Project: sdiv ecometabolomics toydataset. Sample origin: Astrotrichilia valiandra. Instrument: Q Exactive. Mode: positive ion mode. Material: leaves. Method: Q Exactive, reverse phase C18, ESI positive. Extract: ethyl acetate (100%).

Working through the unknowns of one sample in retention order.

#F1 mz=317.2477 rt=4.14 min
'317.2477': 100 (C21H33O2+ (precursor))
'97.0654': 91 (C6H9O+)
'109.0653': 83 (C7H9O+)
'299.2370': 14 (C21H31O+)
'281.2261': 10 (C21H29+)
'123.0807': 9 (C8H11O+)
'83.0500': 7 (C5H7O+)
'95.0861': 7 (C7H11+)
'81.0705': 6 (C6H9+)
'203.1793': 6 (C15H23+)
'133.1012': 5 (C10H13+)
'119.0863': 4 (C9H11+)
'121.1013': 4 (C9H13+)
'109.1015': 4 (C8H13+)
'159.1173': 4 (C12H15+)
'135.1168': 4 (C10H15+)
'93.0704': 4 (C7H9+)
Annotation: [M+H]+ of C21H32O2; best candidate, uncertain: 20-hydroxypregn-4-en-3-one, CC(O)C1CCC2C3CCC4=CC(=O)CCC4(C)C3CCC12C. Likely class: Steroids and steroid derivatives.
Ranked candidates for C21H32O2 [M+H]+: 57% 20-hydroxypregn-4-en-3-one, CC(O)C1CCC2C3CCC4=CC(=O)CCC4(C)C3CCC12C; 7% Calusterone, CC1CC2=CC(=O)CCC2(C)C2CCC3(C)C(CCC3(C)O)C12; 4% CC1CC2=CC(=O)CCC2(C)C2CCC3(C)C(O)CCC3C12C; 32% none of these

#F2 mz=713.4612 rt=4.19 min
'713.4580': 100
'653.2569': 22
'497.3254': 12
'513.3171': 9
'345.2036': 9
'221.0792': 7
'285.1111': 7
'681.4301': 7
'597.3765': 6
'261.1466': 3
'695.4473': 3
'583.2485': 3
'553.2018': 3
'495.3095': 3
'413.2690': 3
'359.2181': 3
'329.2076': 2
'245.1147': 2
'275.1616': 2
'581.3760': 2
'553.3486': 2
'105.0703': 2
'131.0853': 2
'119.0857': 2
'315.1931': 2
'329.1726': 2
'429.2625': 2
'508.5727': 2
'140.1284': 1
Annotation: Ion formula probably C40H66NaO9+. Another ion of the same compound would help confirm this.

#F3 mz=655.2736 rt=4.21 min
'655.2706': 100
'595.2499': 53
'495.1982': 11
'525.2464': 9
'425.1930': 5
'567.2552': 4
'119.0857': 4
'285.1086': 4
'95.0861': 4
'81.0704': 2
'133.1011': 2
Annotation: Low-mass fragments fit 119.0857 C9H11+, 95.0861 C7H11+.

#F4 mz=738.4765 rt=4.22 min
'107.0859': 100 (C8H11+)
'105.0704': 98 (C8H9+)
'81.0706': 89 (C6H9+)
'91.0550': 78 (C7H7+)
'119.0861': 69 (C9H11+)
'133.1013': 67 (C10H13+)
'93.0704': 63 (C7H9+)
'95.0498': 62 (C6H7O+)
'83.0499': 58 (C5H7O+)
'125.0962': 58 (C8H13O+)
'131.0857': 58 (C10H11+)
'109.0652': 55 (C7H9O+)
'79.0550': 54 (C6H7+)
'145.1016': 51 (C11H13+)
'95.0861': 49 (C7H11+)
'109.1017': 42 (C8H13+)
'67.0551': 42 (C5H7+)
'159.1176': 40 (C12H15+)
'157.1009': 38 (C12H13+)
'143.0855': 37 (C11H11+)
'117.0703': 32 (C9H9+)
'149.0963': 31 (C10H13O+)
'121.1016': 31 (C9H13+)
'147.1171': 30 (C11H15+)
'135.0805': 29 (C9H11O+)
'171.1170': 28 (C13H15+)
'99.0447': 27 (C5H7O2+)
'55.0551': 26 (C4H7+)
'69.0344': 25 (C4H5O+)
'71.0499': 25 (C4H7O+)
'197.1329': 23 (C15H17+)
'69.0708': 23 (C5H9+)
'173.1332': 22 (C13H17+)
'123.0810': 21 (C8H11O+)
'129.0701': 21 (C10H9+)
'169.1015': 20 (C13H13+)
Annotation: Likely formula C40H64O11 ([M+NH4]+, ion C40H68NO11+).

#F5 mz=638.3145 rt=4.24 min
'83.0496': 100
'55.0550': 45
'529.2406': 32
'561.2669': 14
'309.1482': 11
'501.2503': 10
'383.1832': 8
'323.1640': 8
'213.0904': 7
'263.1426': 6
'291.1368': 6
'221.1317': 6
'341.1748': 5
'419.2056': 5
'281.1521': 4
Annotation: Low-mass fragments fit 83.0496 C5H7O+, 55.0550 C4H7+. Ranked ion formulas (unconfirmed): C25H53NO15P+ (96% of fragment height).

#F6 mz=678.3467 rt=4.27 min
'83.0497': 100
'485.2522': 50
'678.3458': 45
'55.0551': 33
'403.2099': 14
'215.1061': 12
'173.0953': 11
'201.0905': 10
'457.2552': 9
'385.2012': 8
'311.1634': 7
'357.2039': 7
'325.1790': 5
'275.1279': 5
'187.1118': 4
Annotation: Low-mass fragments fit 83.0497 C5H7O+, 55.0551 C4H7+.

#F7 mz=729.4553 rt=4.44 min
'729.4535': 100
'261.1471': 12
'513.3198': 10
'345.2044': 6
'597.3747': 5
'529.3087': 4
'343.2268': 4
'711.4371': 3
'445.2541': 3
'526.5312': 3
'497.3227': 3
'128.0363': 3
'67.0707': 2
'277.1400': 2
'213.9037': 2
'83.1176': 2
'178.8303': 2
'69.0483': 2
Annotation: Ion formula probably C40H66NaO10+. Another ion of the same compound would help confirm this.

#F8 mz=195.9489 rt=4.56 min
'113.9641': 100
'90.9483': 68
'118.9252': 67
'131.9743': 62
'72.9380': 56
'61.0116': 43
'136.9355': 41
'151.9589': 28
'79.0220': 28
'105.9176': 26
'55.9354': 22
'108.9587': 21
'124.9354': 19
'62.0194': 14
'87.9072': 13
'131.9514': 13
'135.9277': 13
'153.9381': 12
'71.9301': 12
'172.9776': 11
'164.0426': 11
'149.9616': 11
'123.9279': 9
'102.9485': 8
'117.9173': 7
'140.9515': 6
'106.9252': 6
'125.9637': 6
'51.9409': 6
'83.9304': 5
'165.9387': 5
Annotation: Likely inorganic or metal-containing ion.

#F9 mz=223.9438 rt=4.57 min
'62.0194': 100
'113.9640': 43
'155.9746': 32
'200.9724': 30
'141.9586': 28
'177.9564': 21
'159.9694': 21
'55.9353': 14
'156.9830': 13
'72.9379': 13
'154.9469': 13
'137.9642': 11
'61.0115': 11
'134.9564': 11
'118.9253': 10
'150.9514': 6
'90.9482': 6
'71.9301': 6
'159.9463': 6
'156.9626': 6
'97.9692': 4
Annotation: Likely inorganic or metal-containing ion.

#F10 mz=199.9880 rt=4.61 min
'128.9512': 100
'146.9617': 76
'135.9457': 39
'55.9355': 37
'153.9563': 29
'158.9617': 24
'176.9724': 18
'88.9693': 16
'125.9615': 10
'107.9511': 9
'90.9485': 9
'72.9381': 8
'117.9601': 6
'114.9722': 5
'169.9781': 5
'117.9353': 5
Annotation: Likely inorganic or metal-containing ion.

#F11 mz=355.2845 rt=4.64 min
'81.0707': 100 (C6H9+)
'95.0862': 73 (C7H11+)
'67.0552': 67 (C5H7+)
'245.2265': 46 (C18H29+)
'263.2372': 44 (C18H31O+)
'109.1016': 43 (C8H13+)
'337.2751': 36 (C21H37O3+)
'69.0707': 30 (C5H9+)
'93.0704': 28 (C7H9+)
'107.0861': 23 (C8H11+)
'121.1017': 23 (C9H13+)
'175.1484': 22 (C13H19+)
'83.0863': 22 (C6H11+)
'133.1013': 21 (C10H13+)
'123.1172': 21 (C9H15+)
'135.1170': 21 (C10H15+)
'55.0552': 19 (C4H7+)
'119.0860': 18 (C9H11+)
'91.0548': 12 (C7H7+)
'147.1168': 12 (C11H15+)
'79.0552': 11 (C6H7+)
'161.1328': 11 (C12H17+)
'149.1327': 9 (C11H17+)
'97.0656': 8 (C6H9O+)
'105.0704': 8 (C8H9+)
'71.0865': 7 (C5H11+)
'163.1477': 7
'261.2210': 7 (C18H29O+)
'57.0708': 6 (C4H9+)
'85.1019': 6 (C6H13+)
'97.1020': 6 (C7H13+)
'142.8342': 5
'294.0363': 5
'274.9174': 5
'51.0491': 4
Annotation: Likely formula C21H38O4 ([M+H]+, ion C21H39O4+).

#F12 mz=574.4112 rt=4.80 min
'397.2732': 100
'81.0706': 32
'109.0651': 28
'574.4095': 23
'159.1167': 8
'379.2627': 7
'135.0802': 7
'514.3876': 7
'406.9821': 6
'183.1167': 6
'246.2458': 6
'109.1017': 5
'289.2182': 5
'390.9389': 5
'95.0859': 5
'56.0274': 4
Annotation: Low-mass fragments fit 159.1167 C12H15+, 109.1017 C8H13+, 109.0651 C7H9O+, 81.0706 C6H9+.

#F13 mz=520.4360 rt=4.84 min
'357.2790': 100
'375.2899': 88 (C24H39O3+)
'439.3582': 45 (C30H47O2+)
'109.1016': 35 (C8H13+)
'339.2688': 20
'421.3461': 19 (C30H45O+)
'121.1016': 19 (C9H13+)
'205.1588': 18 (C14H21O+)
'95.0861': 17 (C7H11+)
'159.1169': 16 (C12H15+)
'107.0862': 16 (C8H11+)
'161.1326': 16 (C12H17+)
'145.1017': 13 (C11H13+)
'201.1639': 8 (C15H21+)
'93.0704': 7 (C7H9+)
'151.1119': 7 (C10H15O+)
'163.1487': 7 (C12H19+)
'520.4382': 6 (C32H58NO4+ (precursor))
'133.1016': 6 (C10H13+)
'189.1647': 6 (C14H21+)
'119.0858': 6 (C9H11+)
'163.1120': 6 (C11H15O+)
'81.0707': 5 (C6H9+)
'147.1171': 5 (C11H15+)
'187.1474': 5
'179.1428': 5 (C12H19O+)
'173.1330': 4 (C13H17+)
'137.0969': 4 (C9H13O+)
'67.0552': 4 (C5H7+)
Annotation: Ion formula probably C32H58NO4+. A better scan would help confirm this.

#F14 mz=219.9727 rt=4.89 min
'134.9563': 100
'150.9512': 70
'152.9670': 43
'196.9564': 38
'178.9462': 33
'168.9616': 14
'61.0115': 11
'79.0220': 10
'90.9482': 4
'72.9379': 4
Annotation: Likely inorganic or metal-containing ion.

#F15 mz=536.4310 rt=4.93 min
'439.3573': 100 (C30H47O2+)
'421.3464': 31 (C30H45O+)
'109.1018': 29 (C8H13+)
'357.2805': 20
'95.0859': 18 (C7H11+)
'107.0860': 17 (C8H11+)
'375.2886': 17
'147.1170': 15 (C11H15+)
'121.1013': 15 (C9H13+)
'145.1012': 9 (C11H13+)
'81.0706': 8 (C6H9+)
'161.1326': 8 (C12H17+)
'119.0853': 8 (C9H11+)
'157.1013': 8 (C12H13+)
'201.1638': 7 (C15H21+)
'455.3572': 7
'75.0448': 7 (C3H7O2+)
'205.1596': 7 (C14H21O+)
'131.0854': 6 (C10H11+)
'135.1170': 6 (C10H15+)
'93.0703': 6 (C7H9+)
'173.1323': 4 (C13H17+)
Annotation: Ion formula probably C32H58NO5+.
Ranked candidates for C32H54O5 [M+NH4]+: 39% 24-Hydroxygeminivitamin D3, C=C1C(=CC=C2CCCC3(C)C2CCC3C(CCCC(C)(C)O)CCC(O)C(C)(C)O)CC(O)CC1O; 61% none of these

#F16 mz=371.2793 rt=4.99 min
'371.2802': 100 (C21H39O5+ (precursor))
'69.0707': 43 (C5H9+)
'83.0863': 41 (C6H11+)
'255.2317': 32 (C16H31O2+)
'237.2219': 28 (C16H29O+)
'81.0709': 27 (C6H9+)
'97.1018': 25 (C7H13+)
'55.0553': 25 (C4H7+)
'95.0860': 24 (C7H11+)
'67.0551': 18 (C5H7+)
'107.0861': 17 (C8H11+)
'57.0708': 14 (C4H9+)
'93.0704': 13 (C7H9+)
'219.2111': 13 (C16H27+)
'57.0344': 13 (C3H5O+)
'355.0710': 12
'121.1015': 12 (C9H13+)
'71.0863': 8 (C5H11+)
'109.1016': 7 (C8H13+)
'135.1167': 7 (C10H15+)
'149.1329': 7 (C11H17+)
'91.0582': 6
'79.0550': 6 (C6H7+)
'285.0108': 5
'61.0293': 5 (C2H5O2+)
'117.0554': 5 (C5H9O3+)
'111.0811': 4 (C7H11O+)
'73.0477': 4
'107.0180': 4
'58.9210': 3
'329.0583': 3
'139.1113': 3 (C9H15O+)
'321.7150': 3
Annotation: Ion formula probably C21H39O5+.
